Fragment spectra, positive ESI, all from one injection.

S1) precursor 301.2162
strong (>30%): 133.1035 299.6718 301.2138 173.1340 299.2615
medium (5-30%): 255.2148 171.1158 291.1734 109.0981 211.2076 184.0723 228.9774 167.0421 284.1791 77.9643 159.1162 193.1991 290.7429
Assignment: Fragments with one fitting formula: 159.1162 C12H15+. Elutes at 496 s.

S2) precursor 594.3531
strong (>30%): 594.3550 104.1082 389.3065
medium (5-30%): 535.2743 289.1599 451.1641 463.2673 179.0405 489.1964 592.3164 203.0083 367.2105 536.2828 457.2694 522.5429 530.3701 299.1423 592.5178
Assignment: Best ion formula, uncertain: C30H54NNaO7P+. Elutes at 465 s.

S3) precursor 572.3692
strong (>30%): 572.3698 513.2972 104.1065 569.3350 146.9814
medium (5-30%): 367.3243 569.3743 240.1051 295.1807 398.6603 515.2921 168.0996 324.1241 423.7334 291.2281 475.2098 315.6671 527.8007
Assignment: Best ion formula, uncertain: C28H56NNaO7P+. Elutes at 506 s.

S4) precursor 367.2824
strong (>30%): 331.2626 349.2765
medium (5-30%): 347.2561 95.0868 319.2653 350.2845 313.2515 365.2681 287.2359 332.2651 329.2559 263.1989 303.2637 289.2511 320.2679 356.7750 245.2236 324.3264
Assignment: Best ion formula, uncertain: C20H40NaO4+. Elutes at 507 s.

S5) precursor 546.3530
strong (>30%): 546.3552 [precursor] 146.9825 [C2H5NaO4P+] 341.3059 [C21H41O3+]
medium (5-30%): 487.2772 [C23H45NaO7P+ loss of C3H9N] 543.3448 86.0966 [C5H12N+] 543.8564 184.0725 342.3117 488.2880 544.3365
weak (<5%): 240.0948 343.3074 203.0447 [C6H13NaO4P+] 162.9457 487.2115 489.2992 506.2973
Assignment: Likely the lipid LPC 18:0 (C26H54NO7P, [M+Na]+). Elutes at 485 s.

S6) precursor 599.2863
strong (>30%): 313.1545 [C18H21N2O3+]
medium (5-30%): 314.1582 341.3073
weak (<5%): 184.0738 299.1385 319.2216 315.1650 597.2751
Assignment: Tentatively C=CC1=C(C)C(=Cc2[nH]c(Cc3[nH]c(C=C4NC(=O)C(C=C)=C4C)c(C)c3CCC(=O)OC)c(CCC(=O)O)c2C)NC1=O or a related isomer (C34H38N4O6, [M+H]+). Elutes at 478 s.
Ranked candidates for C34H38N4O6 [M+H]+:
C=CC1=C(C)C(=Cc2[nH]c(Cc3[nH]c(C=C4NC(=O)C(C)=C4C=C)c(C)c3CCC(=O)O)c(CCC(=O)OC)c2C)NC1=O: 0.21
C=CC1=C(C)C(=Cc2[nH]c(Cc3[nH]c(C=C4NC(=O)C(C)=C4C=C)c(C)c3CCC(=O)OC)c(CCC(=O)O)c2C)NC1=O: 0.07
C=CC1=C(C)C(=O)NC1=Cc1[nH]c(Cc2[nH]c(C=C3NC(=O)C(C)=C3C=C)c(C)c2CCC(=O)OC)c(CCC(=O)O)c1C: 0.07
COc1cc(-c2ccc(N(C)CCN(C)c3ccc(-c4cc(OC)c(C(C)=O)c(OC)c4)nc3)cn2)cc(OC)c1C(C)=O: 0.06
C=CC1=C(C)C(=Cc2[nH]c(Cc3[nH]c(C=C4NC(=O)C(C=C)=C4C)c(C)c3CCC(=O)OC)c(CCC(=O)O)c2C)NC1=O: 0.04
something else: 0.55

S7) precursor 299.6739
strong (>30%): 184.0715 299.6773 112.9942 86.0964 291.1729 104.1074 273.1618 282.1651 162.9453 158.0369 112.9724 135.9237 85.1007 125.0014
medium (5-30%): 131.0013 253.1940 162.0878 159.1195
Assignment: Fragments with one fitting formula: 86.0964 C5H12N+, 85.1007 C6H13+. Elutes at 492 s.

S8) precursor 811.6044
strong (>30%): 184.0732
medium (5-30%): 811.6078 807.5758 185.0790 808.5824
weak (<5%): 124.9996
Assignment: [M+H]+ of PC 38:4, C46H84NO8P. The selected precursor is its M+1 isotope peak. Elutes at 503 s.

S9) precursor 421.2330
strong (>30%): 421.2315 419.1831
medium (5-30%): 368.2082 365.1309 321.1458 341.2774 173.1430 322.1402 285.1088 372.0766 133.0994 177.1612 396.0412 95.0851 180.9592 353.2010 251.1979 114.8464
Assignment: Best ion formula, uncertain: C18H39NaO7P+. A better scan would help confirm this. Elutes at 464 s.

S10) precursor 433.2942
strong (>30%): 173.1328 [C13H17+] 255.2108 [C19H27+]
medium (5-30%): 185.1291 327.2300 174.1366 291.1641 131.0835 143.0832 256.2153 299.6726 309.1891 145.0490 [C6H9O4+] 431.7909
weak (<5%): 290.8232 162.9436 368.3268 170.1386 172.9450
Assignment: Best ion formula, uncertain: C26H41O5+. Likely class: Prenol lipids. Elutes at 496 s.

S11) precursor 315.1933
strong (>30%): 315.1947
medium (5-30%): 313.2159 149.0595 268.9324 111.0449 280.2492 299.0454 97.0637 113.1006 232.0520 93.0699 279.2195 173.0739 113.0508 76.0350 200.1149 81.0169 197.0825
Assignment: Best ion formula, uncertain: C18H28NaO3+. This ion alone may not settle the call. Elutes at 490 s.

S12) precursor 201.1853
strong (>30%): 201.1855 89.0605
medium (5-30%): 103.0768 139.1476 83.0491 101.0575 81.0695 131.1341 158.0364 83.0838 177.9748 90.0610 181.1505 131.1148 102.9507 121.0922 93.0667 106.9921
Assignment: Likely formula C12H24O2 ([M+H]+, ion C12H25O2+). Elutes at 474 s.

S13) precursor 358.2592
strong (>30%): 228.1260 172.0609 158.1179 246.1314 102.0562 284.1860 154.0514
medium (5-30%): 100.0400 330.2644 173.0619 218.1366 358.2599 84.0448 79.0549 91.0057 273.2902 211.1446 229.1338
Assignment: Best ion formula, uncertain: C19H36NO5+. A better scan would help confirm this. Elutes at 479 s.

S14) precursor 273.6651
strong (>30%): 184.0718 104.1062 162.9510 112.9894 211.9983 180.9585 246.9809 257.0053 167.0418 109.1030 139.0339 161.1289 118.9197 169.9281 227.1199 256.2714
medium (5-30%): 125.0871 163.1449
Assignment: Likely inorganic or metal-containing ion. A better scan would help confirm this. Elutes at 468 s.

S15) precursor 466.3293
strong (>30%): 466.3313 [precursor] 294.3161 [C20H40N+]
medium (5-30%): 312.3264 [C20H42NO+] 295.3213 448.3209 [C23H47NO5P+ loss of H2O] 142.0237
weak (<5%): 423.2871 [C21H44O6P+ loss of C2H5N] 407.2407 313.3323 155.0078 449.3245 198.0532 [C5H13NO5P+] 392.2949 463.3445 296.3293 83.0864 [C6H11+] 273.3119 177.1109
Assignment: Tentatively the lipid LPE O-18:1 (C23H48NO6P, [M+H]+). A better scan would help confirm this. Elutes at 504 s.

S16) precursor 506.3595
strong (>30%): 184.0731 [C5H15NO4P+] 104.1074 [C5H14NO+] 506.3628 [precursor]
medium (5-30%): 86.0959 [C5H12N+] 124.9983 503.3277 166.0680 398.1577 244.1223 240.1019 163.0168 163.1095 189.1662 295.1411 366.3215 179.1400 314.1706 477.8442
Assignment: Tentatively the lipid LPC O-18:2 (C26H52NO6P, [M+H]+). A better scan would help confirm this. Elutes at 471 s.

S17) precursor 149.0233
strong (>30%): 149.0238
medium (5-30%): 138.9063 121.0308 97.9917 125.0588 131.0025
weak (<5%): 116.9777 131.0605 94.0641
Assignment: Best ion formula, uncertain: C8H5O3+. Elutes at 475 s.

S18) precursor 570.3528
strong (>30%): 570.3550 [precursor] 511.2778 [C25H45NaO7P+ loss of C3H9N] 104.1074 [C5H14NO+]
medium (5-30%): 512.2823 86.0963 [C5H12N+] 146.9819 [C2H5NaO4P+] 567.3527 568.3590 513.2950 [C25H47NaO7P+ loss of C3H7N] 184.0751 [C12H10NO+] 567.8611 290.8260
weak (<5%): 508.0639 512.8995 96.0920 97.0988 479.1925 367.3153
Assignment: Tentatively the lipid LPC 20:2 (C28H54NO7P, [M+Na]+). Elutes at 470 s.

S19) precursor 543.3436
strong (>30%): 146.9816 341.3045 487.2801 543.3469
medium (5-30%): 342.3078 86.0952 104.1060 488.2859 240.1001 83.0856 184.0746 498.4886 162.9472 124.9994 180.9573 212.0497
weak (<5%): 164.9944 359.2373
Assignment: Losses from the precursor: C4H8 to 487.2801. Fragments with one fitting formula: 83.0856 C6H11+. Elutes at 483 s.

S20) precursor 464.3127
strong (>30%): 464.3147 [precursor] 292.3004 [C20H38N+]
medium (5-30%): 310.3124 293.3002
weak (<5%): 446.2969 391.2761 311.3174 135.1204 390.2800 383.1557 407.2175 149.1301 158.0359 366.2418 [C17H37NO5P+ loss of C6H10O] 405.2893 318.2324 423.2831 295.2319
Assignment: Tentatively the lipid LPE O-18:2 (C23H46NO6P, [M+H]+). Elutes at 464 s.

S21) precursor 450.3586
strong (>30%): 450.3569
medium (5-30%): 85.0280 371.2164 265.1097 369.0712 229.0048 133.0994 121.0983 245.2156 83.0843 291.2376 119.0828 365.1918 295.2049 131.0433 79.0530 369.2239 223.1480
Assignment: Best ion formula, uncertain: C27H48NO4+. Elutes at 465 s.

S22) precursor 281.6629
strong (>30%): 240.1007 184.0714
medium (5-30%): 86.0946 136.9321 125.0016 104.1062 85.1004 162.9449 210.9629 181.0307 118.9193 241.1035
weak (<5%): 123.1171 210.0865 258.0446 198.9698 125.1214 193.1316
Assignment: Unknown. Elutes at 483 s.

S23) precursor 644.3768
strong (>30%): 341.3073 [C24H39N+•] 644.3738 [precursor] 608.3593 [C29H55NO10P+ loss of 2 H2O]
medium (5-30%): 188.0943 560.3375 [C28H51NO8P+ loss of CH8O4] 626.3687 [C29H57NO11P+ loss of H2O] 342.3120 122.0598 [C7H8NO+] 482.3338 [C23H48NO9+] 140.0722 276.0672 609.3514 184.0759 [C12H10NO+] 220.0439 542.3364 561.3340 152.0698 [C8H10NO2+] 590.3482 [C29H53NO9P+ loss of 3 H2O]
Assignment: Best ion formula, uncertain: C29H59NO12P+. Elutes at 470 s.
Ranked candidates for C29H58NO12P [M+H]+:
CCCCCCCCCCCCCCCCCC(=O)OCC(O)COP(=O)(O)OCCNCC1(O)OCC(O)C(O)C1O: 0.22
CCCCCCCCCCCCCCCCCC(=O)OC(CO)COP(=O)(O)OCCNCC1(O)OCC(O)C(O)C1O: 0.20
something else: 0.58

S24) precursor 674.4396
strong (>30%): 184.0737 [C5H15NO4P+] 674.4447 [precursor]
medium (5-30%): 124.9985
weak (<5%): 375.2184 86.0961 281.0337
Assignment: Best ion formula, uncertain: C35H65NO9P+. Elutes at 502 s.

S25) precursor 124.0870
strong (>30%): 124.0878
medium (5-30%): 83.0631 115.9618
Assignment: Composition C6H10N3+; not identified further. A better scan would help confirm this. Elutes at 506 s.

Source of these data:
Source: Homo sapiens
Mass spectrometer: maXis 4G
Preparation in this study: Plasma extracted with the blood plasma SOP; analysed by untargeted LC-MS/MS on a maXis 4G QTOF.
Clinical group: liver cirrhosis
Material: blood plasma
Project: Nobel twin study blood plasma
